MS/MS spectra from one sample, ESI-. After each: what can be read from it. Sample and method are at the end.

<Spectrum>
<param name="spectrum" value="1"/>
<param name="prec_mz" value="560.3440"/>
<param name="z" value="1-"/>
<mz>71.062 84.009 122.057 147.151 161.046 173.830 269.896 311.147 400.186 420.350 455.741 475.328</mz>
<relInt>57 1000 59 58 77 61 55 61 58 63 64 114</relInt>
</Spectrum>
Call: Unknown. It comes off at 14.3 min. Energy setting: 30.

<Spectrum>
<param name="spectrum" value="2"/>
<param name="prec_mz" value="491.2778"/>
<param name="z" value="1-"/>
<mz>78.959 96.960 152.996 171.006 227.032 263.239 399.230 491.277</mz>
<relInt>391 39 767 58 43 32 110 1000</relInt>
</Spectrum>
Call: A weak lead: LPG O-18:3, C24H45O8P, [M-H]-. (p = 0.54). It comes off at 14.4 min. Energy setting: 30.
Peaks: 491.277 = precursor; 399.230 = C21H36O5P- loss of C3H8O3; 227.032 = C6H12O7P-; 171.006 = C3H8O6P-; 152.996 = C3H6O5P-; 78.959 = O3P-

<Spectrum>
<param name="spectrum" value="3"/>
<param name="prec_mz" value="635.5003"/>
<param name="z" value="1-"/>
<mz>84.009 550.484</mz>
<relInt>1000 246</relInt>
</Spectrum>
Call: Ranked ion formulas (unconfirmed): C37H67N2O6- (score 0.78, explains 64%). Top candidate: [M-H]- of C37H68N2O6. If C37H67N2O6-: fragment formulas: 550.484 C34H64NO4-, 84.009 C3H2NO2-. It comes off at 14.8 min. Energy setting: 30.

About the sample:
Instrument: Thermo Scientific Q Exactive Plus
MassIVE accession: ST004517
